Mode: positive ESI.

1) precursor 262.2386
86.0573 : 0.05
88.0746 : 0.05 <C4H10NO+>
113.0569 : 0.04
129.0712 : 0.06
163.9389 : 0.05
189.1627 : 0.05
197.1439 : 0.07
214.2158 : 0.32 <C13H28NO+ (CH4O2 lost)>
215.2277 : 0.06
262.2379 : 1.00 <precursor>
Interpretation: Best ion formula, uncertain: C14H32NO3+. A better scan would help confirm this. Retention time: 3.3 min.

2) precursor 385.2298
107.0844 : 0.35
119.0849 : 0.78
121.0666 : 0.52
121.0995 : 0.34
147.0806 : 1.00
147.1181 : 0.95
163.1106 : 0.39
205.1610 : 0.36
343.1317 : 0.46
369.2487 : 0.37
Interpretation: By mass alone: 119.0849 C9H11+. Retention time: 3.4 min.

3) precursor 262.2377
88.0758 : 0.11 <C4H10NO+>
116.0701 : 0.05 <C5H10NO2+>
131.0869 : 0.05
185.1349 : 0.04
193.1319 : 0.07
214.2154 : 0.74 <C13H28NO+ (CH4O2 lost)>
215.2246 : 0.11
235.0862 : 0.04
246.1342 : 0.04
262.2380 : 1.00 <precursor>
Interpretation: Best ion formula, uncertain: C14H32NO3+. Retention time: 3.4 min.
Chance of each structure: 9% N,N-bis(2-hydroxyethyl)decan-1-amine oxide, CCCCCCCCCC[N+]([O-])(CCO)CCO as [M+H]+; 5% CCCCCCCCCC[N+](CO)(CO)CCO as [M]+ (in silico); 3% CCCCCCCCCCC[N+](CO)(CO)CO as [M]+ (in silico); 83% not listed

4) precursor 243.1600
79.0550 : 0.14 <C6H7+>
81.0698 : 0.94 <C6H9+>
85.0622 : 0.08
95.0888 : 0.17
100.0730 : 0.08
123.1177 : 1.00 <C9H15+>
141.0546 : 0.06 <C7H9O3+>
145.0529 : 0.12
180.1823 : 0.06
226.2154 : 0.17
Interpretation: C13H23O4+; most likely C13H22O4 as [M+H]+. No structure assigned. A better scan would help confirm this. Retention time: 3.4 min.

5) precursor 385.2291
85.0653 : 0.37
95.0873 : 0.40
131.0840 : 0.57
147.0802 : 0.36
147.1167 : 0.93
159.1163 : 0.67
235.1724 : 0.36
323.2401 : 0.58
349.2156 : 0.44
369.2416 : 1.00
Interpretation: By mass alone: 159.1163 C12H15+, 147.1167 C11H15+, 85.0653 C5H9O+. Retention time: 3.4 min.

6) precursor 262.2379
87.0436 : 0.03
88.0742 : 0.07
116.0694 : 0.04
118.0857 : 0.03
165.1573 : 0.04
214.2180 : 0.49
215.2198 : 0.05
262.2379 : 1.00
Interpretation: Best ion formula, uncertain: C14H32NO3+. A better scan would help confirm this. Retention time: 3.4 min.

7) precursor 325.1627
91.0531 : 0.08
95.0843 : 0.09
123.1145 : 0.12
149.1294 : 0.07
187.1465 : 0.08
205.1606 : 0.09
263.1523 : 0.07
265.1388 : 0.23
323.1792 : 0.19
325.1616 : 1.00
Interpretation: Best ion formula, uncertain: C15H26NaO6+. A better scan would help confirm this. Retention time: 3.4 min.

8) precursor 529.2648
95.0495 : 0.45 <C6H7O+>
117.0681 : 0.38
129.0699 : 0.37 <C10H9+>
131.0847 : 0.32 <C10H11+>
143.0845 : 0.47 <C11H11+>
145.1003 : 0.29 <C11H13+>
159.1189 : 0.19
173.1324 : 0.48 <C13H17+>
229.1591 : 1.00 <C16H21O+>
231.1768 : 0.25
Interpretation: Best ion formula, uncertain: C26H41O11+. Retention time: 3.4 min.

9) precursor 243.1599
81.0691 : 1.00 <C6H9+>
84.0907 : 0.06
95.0884 : 0.08
122.1062 : 0.07
123.1168 : 0.88 <C9H15+>
124.1176 : 0.17
133.1011 : 0.06 <C10H13+>
141.0907 : 0.09 <C8H13O2+>
211.0502 : 0.07
216.1231 : 0.08
Interpretation: C13H23O4+; most likely C13H22O4 as [M+H]+. No structure assigned. A better scan would help confirm this. Retention time: 3.4 min.

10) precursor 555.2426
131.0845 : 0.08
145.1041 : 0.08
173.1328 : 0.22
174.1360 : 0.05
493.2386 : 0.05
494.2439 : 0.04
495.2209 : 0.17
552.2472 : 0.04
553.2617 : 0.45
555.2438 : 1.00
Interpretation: Losses from the precursor: C2H4O2 to 495.2209. By mass alone: 173.1328 C13H17+. Retention time: 3.4 min.

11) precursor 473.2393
117.0701 : 0.24 <C9H9+>
119.0884 : 0.08
129.0659 : 0.08
131.0852 : 0.48 <C10H11+>
144.0943 : 0.13
145.1005 : 0.27 <C11H13+>
173.1322 : 1.00 <C13H17+>
231.1741 : 0.17 <C16H23O+>
233.1528 : 0.11 <C15H21O2+>
351.2164 : 0.08 <C20H31O5+>
Interpretation: C23H37O10+; most likely C23H36O10 as [M+H]+. No structure assigned. Retention time: 3.4 min.
Chance of each structure for C23H36O10 [M+H]+: 11% C=CCC(CC(CC(CC(CC(C)OC(C)=O)OC(C)=O)OC(C)=O)OC(C)=O)OC(C)=O; 89% not listed

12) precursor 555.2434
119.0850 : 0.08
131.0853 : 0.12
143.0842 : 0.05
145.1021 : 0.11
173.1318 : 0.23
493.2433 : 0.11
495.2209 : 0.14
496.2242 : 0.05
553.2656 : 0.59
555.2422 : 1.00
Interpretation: Losses from the precursor: C2H4O2 to 495.2209. By mass alone: 173.1318 C13H17+, 131.0853 C10H11+, 119.0850 C9H11+. Retention time: 3.4 min.

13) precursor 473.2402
91.0532 : 0.18 <C7H7+>
117.0690 : 0.30 <C9H9+>
119.0863 : 0.11 <C9H11+>
129.0674 : 0.14
131.0880 : 0.23
145.1020 : 0.18 <C11H13+>
173.1326 : 1.00 <C13H17+>
174.1384 : 0.11
231.1743 : 0.26 <C16H23O+>
233.1523 : 0.10 <C15H21O2+>
Interpretation: C23H37O10+; most likely C23H36O10 as [M+H]+. No structure assigned. Retention time: 3.4 min.
Chance of each structure for C23H36O10 [M+H]+: 11% C=CCC(CC(CC(CC(CC(C)OC(C)=O)OC(C)=O)OC(C)=O)OC(C)=O)OC(C)=O; 89% not listed

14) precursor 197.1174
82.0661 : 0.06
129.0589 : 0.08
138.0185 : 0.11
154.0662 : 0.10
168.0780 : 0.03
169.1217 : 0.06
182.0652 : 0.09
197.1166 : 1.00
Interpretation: Best ion formula, uncertain: C11H17O3+. A better scan would help confirm this. Retention time: 3.4 min.

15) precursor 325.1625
81.0693 : 0.09 <C6H9+>
123.1175 : 0.21 <C9H15+>
183.1419 : 0.03
205.1623 : 0.03
263.1622 : 0.10 <C14H24NaO3+ (CH2O3 lost)>
264.1650 : 0.03
265.1409 : 0.19 <C13H22NaO4+ (C2H4O2 lost)>
266.1415 : 0.03
323.1828 : 0.30
325.1621 : 1.00 <precursor>
Interpretation: C15H26NaO6+; most likely C15H26O6 as [M+Na]+. No structure assigned. Retention time: 3.4 min.
Chance of each structure for C15H26O6 [M+Na]+: 8% 2,2-bis(acetyloxymethyl)heptyl acetate, CCCCCC(COC(C)=O)(COC(C)=O)COC(C)=O; 8% (3,6-diacetyloxy-2,4-dimethylheptyl) acetate, CC(=O)OCC(C)C(OC(C)=O)C(C)CC(C)OC(C)=O; 84% not listed

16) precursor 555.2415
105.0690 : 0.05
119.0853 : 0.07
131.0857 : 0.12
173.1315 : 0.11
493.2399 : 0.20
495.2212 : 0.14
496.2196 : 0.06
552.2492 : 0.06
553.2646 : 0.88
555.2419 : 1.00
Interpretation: Losses from the precursor: C2H4O2 to 495.2212. By mass alone: 131.0857 C10H11+, 119.0853 C9H11+, 105.0690 C8H9+. Retention time: 3.5 min.

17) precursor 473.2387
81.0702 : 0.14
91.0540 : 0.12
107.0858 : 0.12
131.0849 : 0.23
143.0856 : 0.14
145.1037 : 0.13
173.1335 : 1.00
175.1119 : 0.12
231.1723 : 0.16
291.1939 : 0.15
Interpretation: Best ion formula, uncertain: C23H37O10+. A better scan would help confirm this. Retention time: 3.5 min.

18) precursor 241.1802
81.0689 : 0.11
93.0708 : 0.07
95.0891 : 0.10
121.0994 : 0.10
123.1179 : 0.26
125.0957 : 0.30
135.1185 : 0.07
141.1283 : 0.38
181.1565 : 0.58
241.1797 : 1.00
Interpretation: Ion formula C14H25O3+; adduct and structure open. A better scan would help confirm this. Retention time: 3.5 min.

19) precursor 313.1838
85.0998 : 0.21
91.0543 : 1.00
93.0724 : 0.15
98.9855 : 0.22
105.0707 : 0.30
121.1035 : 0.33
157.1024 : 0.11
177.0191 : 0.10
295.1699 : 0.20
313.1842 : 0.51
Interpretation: Best ion formula, uncertain: C17H29O3S+. A better scan would help confirm this. Retention time: 3.5 min.

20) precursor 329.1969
79.0539 : 0.23 <C6H7+>
81.0694 : 0.19 <C6H9+>
93.0689 : 0.24 <C7H9+>
95.0849 : 0.21 <C7H11+>
98.9857 : 0.16
107.0851 : 0.35 <C8H11+>
121.1005 : 0.27 <C9H13+>
149.1330 : 1.00 <C11H17+>
150.1364 : 0.12
189.1671 : 0.23
Interpretation: C17H29O6+; most likely C17H28O6 as [M+H]+. No structure assigned. Likely class: Carboxylic acids and derivatives. Retention time: 3.5 min.

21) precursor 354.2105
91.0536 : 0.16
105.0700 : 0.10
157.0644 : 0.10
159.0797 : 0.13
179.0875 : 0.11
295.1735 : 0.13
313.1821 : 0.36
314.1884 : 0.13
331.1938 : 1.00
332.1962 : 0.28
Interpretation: By mass alone: 105.0700 C8H9+, 91.0536 C7H7+. Possible markers: 91.0536 (benzyl or tropylium). Retention time: 3.5 min.

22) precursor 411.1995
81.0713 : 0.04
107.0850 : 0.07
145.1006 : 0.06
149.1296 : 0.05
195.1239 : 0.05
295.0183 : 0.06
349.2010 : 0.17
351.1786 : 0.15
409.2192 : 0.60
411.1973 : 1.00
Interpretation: Best ion formula, uncertain: C19H32NaO8+. Retention time: 3.5 min.

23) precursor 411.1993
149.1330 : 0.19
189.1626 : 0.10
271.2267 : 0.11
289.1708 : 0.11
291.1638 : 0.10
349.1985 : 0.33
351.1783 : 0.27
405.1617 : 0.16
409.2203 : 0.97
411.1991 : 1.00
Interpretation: Ion formula C19H32NaO8+; adduct and structure open. A better scan would help confirm this. Retention time: 3.5 min.

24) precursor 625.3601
91.0547 : 0.22 <C7H7+>
119.0835 : 0.05
171.0114 : 0.06 <C7H7O3S+>
185.0286 : 0.05 <C5H13O3S2+>
295.1708 : 0.17
313.1837 : 0.49 <C17H29O3S+>
314.1845 : 0.08
331.1944 : 1.00 <C17H31O4S+>
332.1946 : 0.12
354.2102 : 0.07
Interpretation: Best ion formula, uncertain: C34H57O6S2+. Likely class: Benzene and substituted derivatives. Retention time: 3.5 min.
Chance of each structure for C17H28O3S [2M+H]+: 30% 4-undecylbenzenesulfonic acid, CCCCCCCCCCCc1ccc(S(=O)(=O)O)cc1; 70% not listed

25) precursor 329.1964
79.0540 : 0.11 <C6H7+>
81.0686 : 0.14
93.0702 : 0.16 <C7H9+>
95.0857 : 0.09 <C7H11+>
107.0858 : 0.31 <C8H11+>
121.1004 : 0.10 <C9H13+>
147.1172 : 0.12 <C11H15+>
149.1331 : 1.00 <C11H17+>
150.1361 : 0.12
189.1637 : 0.25 <C14H21+>
Interpretation: C17H29O6+; most likely C17H28O6 as [M+H]+. No structure assigned. Retention time: 3.5 min.

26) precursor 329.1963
79.0539 : 0.09 <C6H7+>
81.0695 : 0.05 <C6H9+>
93.0699 : 0.15 <C7H9+>
95.0860 : 0.07 <C7H11+>
107.0853 : 0.29 <C8H11+>
121.1009 : 0.08 <C9H13+>
133.1020 : 0.05 <C10H13+>
149.1323 : 1.00 <C11H17+>
150.1368 : 0.10
189.1635 : 0.10 <C14H21+>
Interpretation: C17H29O6+; most likely C17H28O6 as [M+H]+. No structure assigned. Likely class: Carboxylic acids and derivatives. Retention time: 3.6 min.

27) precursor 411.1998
93.0709 : 0.11
107.0847 : 0.12 <C8H11+>
133.1014 : 0.05 <C10H13+>
149.1307 : 0.20
291.1578 : 0.07
349.1954 : 0.05
351.1790 : 0.41
352.1831 : 0.05
409.2187 : 0.60
411.2007 : 1.00 <precursor>
Interpretation: C19H32NaO8+; most likely C19H32O8 as [M+Na]+. No structure assigned. Retention time: 3.6 min.

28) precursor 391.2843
79.0534 : 0.12 <C6H7+>
81.0693 : 0.11 <C6H9+>
93.0706 : 0.21 <C7H9+>
107.0848 : 0.24 <C8H11+>
121.1015 : 0.08 <C9H13+>
149.1336 : 1.00
150.1347 : 0.08
327.2603 : 0.08
355.2636 : 0.30 <C24H35O2+ (2 H2O lost)>
373.2745 : 0.19 <C24H37O3+ (H2O lost)>
Interpretation: Ion formula C24H39O4+; adduct and structure open. A better scan would help confirm this. Retention time: 3.6 min.

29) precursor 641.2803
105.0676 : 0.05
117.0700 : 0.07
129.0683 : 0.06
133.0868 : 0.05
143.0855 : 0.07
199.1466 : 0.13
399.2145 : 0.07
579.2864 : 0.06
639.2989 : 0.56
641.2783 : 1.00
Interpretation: By mass alone: 143.0855 C11H11+, 133.0868 C6H13O3+, 117.0700 C9H9+. Retention time: 3.6 min.

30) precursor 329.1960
79.0540 : 0.10 <C6H7+>
81.0693 : 0.07 <C6H9+>
93.0698 : 0.21 <C7H9+>
95.0864 : 0.07 <C7H11+>
107.0854 : 0.33 <C8H11+>
108.0900 : 0.04
121.1011 : 0.16 <C9H13+>
149.1325 : 1.00 <C11H17+>
150.1366 : 0.09
189.1635 : 0.07 <C14H21+>
Interpretation: C17H29O6+; most likely C17H28O6 as [M+H]+. No structure assigned. Likely class: Carboxylic acids and derivatives. Retention time: 3.6 min.

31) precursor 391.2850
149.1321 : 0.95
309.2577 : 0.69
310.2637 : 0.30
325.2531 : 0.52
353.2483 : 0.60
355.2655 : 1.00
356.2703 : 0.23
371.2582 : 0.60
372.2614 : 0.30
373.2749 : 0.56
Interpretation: Ion formula C24H39O4+; adduct and structure open. Retention time: 3.6 min.

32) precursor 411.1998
93.0685 : 0.16
105.0686 : 0.14
107.0864 : 0.18 <C8H11+>
121.1044 : 0.11
149.1323 : 0.39 <C11H17+>
349.2000 : 0.31 <C18H30NaO5+ (CH2O3 lost)>
351.1765 : 0.37 <C17H28NaO6+ (C2H4O2 lost)>
405.1635 : 0.13
409.2210 : 0.57
411.1987 : 1.00 <precursor>
Interpretation: C19H32NaO8+; most likely C19H32O8 as [M+Na]+. No structure assigned. Likely class: Carboxylic acids and derivatives. A better scan would help confirm this. Retention time: 3.6 min.

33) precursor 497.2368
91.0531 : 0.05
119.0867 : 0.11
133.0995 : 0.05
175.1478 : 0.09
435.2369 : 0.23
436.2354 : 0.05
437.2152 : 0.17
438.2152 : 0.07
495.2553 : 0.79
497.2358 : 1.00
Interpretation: Best ion formula, uncertain: C23H38NaO10+. This ion alone may not settle the call. Retention time: 3.6 min.

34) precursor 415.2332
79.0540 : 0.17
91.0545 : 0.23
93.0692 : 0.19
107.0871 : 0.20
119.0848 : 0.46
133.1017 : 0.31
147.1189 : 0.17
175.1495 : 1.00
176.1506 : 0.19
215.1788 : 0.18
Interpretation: C21H35O8+; most likely C21H34O8 as [M+H]+. No structure assigned. Retention time: 3.6 min.

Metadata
Organism or sample type: Homo sapiens
Instrument: maXis
Sample metadata: material: feces (swab extract); extract: 90% ethanol; method: RP C18 LC-MS/MS positive, maXis qTOF
Data set: AMG 500 antibiotics 09222016
Keywords: Fecal, American Gut, antibiotic
Repository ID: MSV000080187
